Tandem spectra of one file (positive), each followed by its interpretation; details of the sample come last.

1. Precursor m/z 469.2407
mz[81.0689]=6
mz[95.0843]=9
mz[105.0689]=6
mz[109.0635]=5
mz[121.1002]=6
mz[125.0948]=11 C8H13O+
mz[131.0846]=5
mz[133.1008]=7
mz[135.0793]=8
mz[147.1158]=7
mz[151.0746]=6
mz[159.1163]=6
mz[169.0130]=26 C7H5O5+
mz[171.1008]=6
mz[174.0675]=18
mz[175.0748]=6
mz[189.1125]=20
mz[201.1261]=7
mz[203.1039]=7
mz[203.1266]=8
mz[211.0935]=86 C9H16NaO4+
mz[225.1092]=261 C10H18NaO4+
mz[229.1226]=6
mz[233.1533]=5
mz[236.1493]=10
mz[245.1372]=39 C12H21O5+
mz[259.1526]=26 C13H23O5+
mz[267.1196]=174 C12H20NaO5+
mz[281.1349]=128 C13H22NaO5+
mz[300.9714]=7
mz[423.2537]=7
mz[425.2314]=10
mz[433.2716]=6
mz[451.2835]=6
mz[469.2405]=1000 precursor
What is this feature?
Best ion formula, uncertain: C22H38NaO9+. RT 484 s.

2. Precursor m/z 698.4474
mz[62.0744]=24
mz[92.1156]=27
mz[99.8710]=26
mz[104.1064]=56 C5H14NO+
mz[129.0414]=28
mz[181.2039]=39
mz[184.0727]=150 C9H12O4+•
mz[190.9792]=27
mz[199.7915]=28
mz[228.0043]=29
mz[284.1165]=32
mz[324.0009]=29
mz[458.4347]=26 C31H56NO+
mz[500.3675]=65
mz[518.0833]=33
mz[518.3819]=281 C31H52NO5+
mz[523.3425]=30
mz[529.9635]=29
mz[536.3918]=552 C31H54NO6+
mz[575.9106]=31
mz[698.4481]=1000 precursor
Annotation?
Best ion formula, uncertain: C37H64NO11+. RT 489 s.

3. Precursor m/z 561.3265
mz[83.0854]=176 C6H11+
mz[97.1011]=149 C7H13+
mz[104.1065]=248
mz[107.0855]=111 C8H11+
mz[109.0649]=112 C7H9O+
mz[111.0802]=213 C7H11O+
mz[121.1011]=89 C9H13+
mz[125.0958]=365 C8H13O+
mz[129.0910]=138 C7H13O2+
mz[139.0755]=70 C8H11O2+
mz[143.1067]=138 C8H15O2+
mz[153.0909]=159 C9H13O2+
mz[157.0859]=145 C8H13O3+
mz[171.1012]=263 C9H15O3+
mz[173.1328]=71
mz[175.0958]=642 C8H15O4+
mz[184.0737]=118
mz[185.1317]=73 C14H17+
mz[189.1112]=1000 C9H17O4+
mz[199.1314]=86 C11H19O3+
mz[203.1068]=74
mz[213.1108]=491 C11H17O4+
mz[227.1264]=831 C12H19O4+
mz[231.1227]=149
mz[245.1363]=411 C12H21O5+
mz[355.2107]=514 C19H31O6+
mz[369.2255]=336 C20H33O6+
mz[373.2203]=538 C19H33O7+
mz[383.2067]=125
mz[387.2342]=288
mz[397.2213]=71 C21H33O7+
mz[401.2137]=288
mz[415.2313]=110 C21H35O8+
mz[427.3160]=125
mz[525.3029]=179 C28H45O9+
mz[543.3088]=176
Annotation?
Best ion formula, uncertain: C28H49O11+. RT 487 s.

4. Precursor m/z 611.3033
mz[189.1115]=29
mz[197.0779]=124 C8H14NaO4+
mz[211.0934]=260 C9H16NaO4+
mz[212.0972]=18
mz[213.1112]=45 C11H17O4+
mz[227.1271]=93 C12H19O4+
mz[249.1089]=18
mz[401.2153]=33 C20H33O8+
mz[411.1342]=18
mz[415.2329]=17
mz[423.1975]=738 C20H32NaO8+
mz[424.2008]=140
mz[437.2130]=346 C21H34NaO8+
mz[438.2158]=75
mz[531.3840]=30
mz[611.3004]=1000 precursor
What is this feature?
Best ion formula, uncertain: C29H48NaO12+. RT 495 s.

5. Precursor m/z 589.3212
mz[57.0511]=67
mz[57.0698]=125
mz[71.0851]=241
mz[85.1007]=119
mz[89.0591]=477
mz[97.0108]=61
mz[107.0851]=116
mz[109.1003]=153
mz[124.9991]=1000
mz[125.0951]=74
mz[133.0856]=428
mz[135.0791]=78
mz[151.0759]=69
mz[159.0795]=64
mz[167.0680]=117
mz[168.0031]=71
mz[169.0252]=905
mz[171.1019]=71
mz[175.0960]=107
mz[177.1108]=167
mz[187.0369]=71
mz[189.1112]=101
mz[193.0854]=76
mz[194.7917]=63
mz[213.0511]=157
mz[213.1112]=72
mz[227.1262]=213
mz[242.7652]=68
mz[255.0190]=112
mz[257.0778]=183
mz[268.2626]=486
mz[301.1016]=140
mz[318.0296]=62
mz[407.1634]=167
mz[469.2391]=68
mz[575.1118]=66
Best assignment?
Composition C29H49O12+; not identified further. Another ion of the same compound would help confirm this. RT 496 s.

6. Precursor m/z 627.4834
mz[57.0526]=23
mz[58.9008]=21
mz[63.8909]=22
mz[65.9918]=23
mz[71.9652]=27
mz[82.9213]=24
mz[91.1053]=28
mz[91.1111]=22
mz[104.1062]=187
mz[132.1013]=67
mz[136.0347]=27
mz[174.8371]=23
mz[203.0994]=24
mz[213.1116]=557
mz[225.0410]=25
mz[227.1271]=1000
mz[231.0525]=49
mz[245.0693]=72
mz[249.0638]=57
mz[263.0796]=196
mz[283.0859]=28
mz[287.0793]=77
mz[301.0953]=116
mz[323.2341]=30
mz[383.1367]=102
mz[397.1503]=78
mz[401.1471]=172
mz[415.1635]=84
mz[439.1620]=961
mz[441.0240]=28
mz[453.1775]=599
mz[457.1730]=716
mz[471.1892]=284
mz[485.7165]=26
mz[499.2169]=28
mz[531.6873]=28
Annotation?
Best ion formula, uncertain: C36H67O8+. This scan alone may not settle the call. Some main peaks are unassigned, so the spectrum may be mixed. RT 493 s.

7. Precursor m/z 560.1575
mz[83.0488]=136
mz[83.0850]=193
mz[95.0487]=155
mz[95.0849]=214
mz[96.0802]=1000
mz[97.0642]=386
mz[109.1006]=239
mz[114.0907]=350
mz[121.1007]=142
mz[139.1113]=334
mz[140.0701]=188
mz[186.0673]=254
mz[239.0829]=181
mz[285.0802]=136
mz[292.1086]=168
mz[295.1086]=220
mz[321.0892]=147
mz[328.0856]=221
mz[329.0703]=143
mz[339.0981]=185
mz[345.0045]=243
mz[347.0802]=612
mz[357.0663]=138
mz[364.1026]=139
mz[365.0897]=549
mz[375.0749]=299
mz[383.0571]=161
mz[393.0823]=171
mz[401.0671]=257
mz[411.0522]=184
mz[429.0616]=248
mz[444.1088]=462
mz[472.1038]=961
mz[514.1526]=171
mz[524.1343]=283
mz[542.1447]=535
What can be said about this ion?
Precursor loses H2O to 542.1447, 2 H2O to 524.1343. Formula candidates: C21H31NNaO15+ (score 0.67, explains 100%); C16H35NO18P+ (score 0.18, explains 100%). Top candidate: [M+Na]+ of C21H31NO15. Assuming C21H31NNaO15+: assigned ions: 542.1447 C21H29NNaO14+, 472.1038 C17H23NNaO13+, 444.1088 C16H23NNaO12+, 429.0616 C15H18NaO13+, 411.0522 C15H16NaO12+, 401.0671 C14H18NaO12+, 383.0571 C14H16NaO11+, 375.0749 C11H19O14+, 365.0897 C10H21O14+, 347.0802 C10H19O13+, 345.0045 C10H10NaO12+, 329.0703 C10H17O12+, 328.0856 C10H18NO11+, 285.0802 C9H17O10+, 140.0701 C7H10NO2+, 139.1113 C9H15O+, 121.1007 C9H13+, 114.0907 C6H12NO+, 109.1006 C8H13+, 97.0642 C6H9O+, 96.0802 C6H10N+, 95.0849 C7H11+, 95.0487 C6H7O+, 83.0850 C6H11+, 83.0488 C5H7O+. RT 500 s.

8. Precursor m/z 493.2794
mz[67.0538]=378 C5H7+
mz[73.0279]=298 C3H5O2+
mz[79.0537]=501 C6H7+
mz[81.0330]=228 C5H5O+
mz[81.0693]=598 C6H9+
mz[85.0279]=742 C4H5O2+
mz[91.0384]=893 C3H7O3+
mz[91.0536]=783 C7H7+
mz[93.0694]=903 C7H9+
mz[95.0849]=777 C7H11+
mz[97.0279]=792 C5H5O2+
mz[103.0384]=312 C4H7O3+
mz[105.0694]=629 C8H9+
mz[107.0849]=628 C8H11+
mz[109.1004]=270 C8H13+
mz[117.0693]=419 C9H9+
mz[119.0850]=877 C9H11+
mz[121.1007]=730 C9H13+
mz[127.0385]=686 C6H7O3+
mz[129.0539]=482 C6H9O3+
mz[131.0850]=799 C10H11+
mz[133.1006]=982 C10H13+
mz[135.1163]=354 C10H15+
mz[145.1006]=690 C11H13+
mz[147.1163]=618 C11H15+
mz[149.1314]=250 C11H17+
mz[157.1008]=339 C12H13+
mz[159.1163]=688 C12H15+
mz[161.1322]=448 C12H17+
mz[169.1003]=267 C13H13+
mz[171.1161]=322 C13H15+
mz[173.1320]=499 C13H17+
mz[239.1790]=288 C18H23+
mz[257.1885]=286 C18H25O+
mz[331.2259]=1000 C21H31O3+
mz[413.3221]=412
What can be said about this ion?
Composition C27H41O8+; not identified further. This scan alone may not settle the call. RT 482 s.

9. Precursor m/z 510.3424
mz[86.0958]=22
mz[104.1065]=730 C5H14NO+
mz[105.1099]=16
mz[132.1014]=256 C6H14NO2+
mz[178.1069]=74 C7H16NO4+
mz[252.1443]=15
mz[510.3414]=1000 precursor
Best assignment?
Likely LDGCC 18:4, CCC=CCC=CCC=CCC=CCCCCC(=O)OCC(O)COC(OCC[N+](C)(C)C)C(=O)[O-] or a close isomer (C28H47NO7, [M+H]+). Class: Fatty Acyls. RT 501 s.
Candidates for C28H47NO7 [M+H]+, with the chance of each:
  0.77 LDGCC 18:4, CCC=CCC=CCC=CCC=CCCCCC(=O)OCC(O)COC(OCC[N+](C)(C)C)C(=O)[O-]
  0.23 none of these

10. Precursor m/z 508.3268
mz[86.0960]=33
mz[104.1065]=1000 C5H14NO+
mz[105.1097]=59
mz[132.1015]=337 C6H14NO2+
mz[133.1051]=23
mz[178.1070]=89 C7H16NO4+
mz[508.3255]=787 precursor
Annotation?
Likely CCC=CCC=CCC=CCC=CCC=CCC(=O)OCC(O)COC(OCC[N+](C)(C)C)C(=O)[O-] or a close isomer (C28H45NO7, [M+H]+). RT 490 s.
Candidates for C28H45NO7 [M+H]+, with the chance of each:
  0.71 CCC=CCC=CCC=CCC=CCC=CCC(=O)OCC(O)COC(OCC[N+](C)(C)C)C(=O)[O-]
  0.29 none of these

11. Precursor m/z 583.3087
mz[125.0953]=12
mz[169.0832]=11
mz[175.0963]=10
mz[183.0984]=56 C8H16NaO3+
mz[189.1114]=26 C9H17O4+
mz[197.0777]=58 C8H14NaO4+
mz[211.0934]=98 C9H16NaO4+
mz[213.1115]=31 C11H17O4+
mz[227.1267]=57 C12H19O4+
mz[235.0939]=10
mz[249.1086]=18 C12H18NaO4+
mz[373.2204]=36 C19H33O7+
mz[387.2357]=26 C20H35O7+
mz[395.2025]=429 C19H32NaO7+
mz[396.2060]=65
mz[409.2182]=268 C20H34NaO7+
mz[410.2215]=40
mz[423.1972]=175 C20H32NaO8+
mz[424.2007]=32
mz[437.2125]=44 C21H34NaO8+
mz[583.3070]=1000 precursor
Best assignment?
Best ion formula, uncertain: C28H48NaO11+. RT 486 s.

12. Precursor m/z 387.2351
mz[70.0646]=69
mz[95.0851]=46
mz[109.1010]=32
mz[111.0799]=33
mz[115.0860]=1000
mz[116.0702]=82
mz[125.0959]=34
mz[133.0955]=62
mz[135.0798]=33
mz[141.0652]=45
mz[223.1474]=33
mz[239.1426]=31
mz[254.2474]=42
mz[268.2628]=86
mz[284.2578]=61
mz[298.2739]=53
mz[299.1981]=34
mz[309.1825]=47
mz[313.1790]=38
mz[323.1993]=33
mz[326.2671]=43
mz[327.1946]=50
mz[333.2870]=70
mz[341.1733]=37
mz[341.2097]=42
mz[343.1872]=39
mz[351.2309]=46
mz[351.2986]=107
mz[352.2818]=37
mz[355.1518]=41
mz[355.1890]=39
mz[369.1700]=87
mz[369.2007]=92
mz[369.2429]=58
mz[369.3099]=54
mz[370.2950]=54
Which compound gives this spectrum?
Low-mass fragments fit 116.0702 C5H10NO2+, 115.0860 C5H11N2O+, 70.0646 C4H8N+. RT 489 s.

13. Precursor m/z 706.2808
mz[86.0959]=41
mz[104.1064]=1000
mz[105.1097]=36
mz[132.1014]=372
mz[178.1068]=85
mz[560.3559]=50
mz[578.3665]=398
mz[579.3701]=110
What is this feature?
Low-mass fragments fit 132.1014 C6H14NO2+, 104.1064 C5H14NO+. RT 497 s.

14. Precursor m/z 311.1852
mz[181.0491]=25
mz[209.1165]=566 C12H17O3+
mz[237.1113]=1000 C13H17O4+
mz[255.1218]=157 C13H19O5+
mz[293.1742]=35
What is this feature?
Likely formula C17H26O5 ([M+H]+, ion C17H27O5+). RT 485 s.

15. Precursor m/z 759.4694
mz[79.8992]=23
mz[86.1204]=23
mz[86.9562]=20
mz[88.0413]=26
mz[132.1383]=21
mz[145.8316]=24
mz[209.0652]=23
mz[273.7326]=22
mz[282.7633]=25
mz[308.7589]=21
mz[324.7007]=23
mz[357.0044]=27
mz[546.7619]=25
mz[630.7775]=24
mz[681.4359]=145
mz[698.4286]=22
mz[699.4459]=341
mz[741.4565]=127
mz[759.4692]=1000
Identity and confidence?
Best ion formula, uncertain: C42H65N2O10+. The selected precursor is its M+2 isotope peak. RT 484 s.

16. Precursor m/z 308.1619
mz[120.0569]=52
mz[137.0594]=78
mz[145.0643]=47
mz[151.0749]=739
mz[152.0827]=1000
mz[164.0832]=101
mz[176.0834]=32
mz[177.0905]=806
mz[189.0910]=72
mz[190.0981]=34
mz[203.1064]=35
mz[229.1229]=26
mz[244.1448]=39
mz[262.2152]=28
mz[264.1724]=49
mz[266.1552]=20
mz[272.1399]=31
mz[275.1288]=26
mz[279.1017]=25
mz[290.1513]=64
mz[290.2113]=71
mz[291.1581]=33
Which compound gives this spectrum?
Low-mass fragments fit 151.0749 C9H11O2+, 137.0594 C8H9O2+. Formula candidates: C13H27NO5P+ (score 0.17, explains 78%). RT 493 s.

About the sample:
Source given for the study: environmental samples
MS platform: LTQ Orbitrap Elite
Study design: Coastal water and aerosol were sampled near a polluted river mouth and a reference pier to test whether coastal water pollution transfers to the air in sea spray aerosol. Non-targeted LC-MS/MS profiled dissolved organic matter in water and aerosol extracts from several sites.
Sample: material: seawater or river water; method: LC-MS/MS positive mode, LTQ Orbitrap Elite; extract: PPL solid-phase extraction; latitude and longitude as deposited: 32.87 N, 117.26 W; setting: pier ocean water
Study: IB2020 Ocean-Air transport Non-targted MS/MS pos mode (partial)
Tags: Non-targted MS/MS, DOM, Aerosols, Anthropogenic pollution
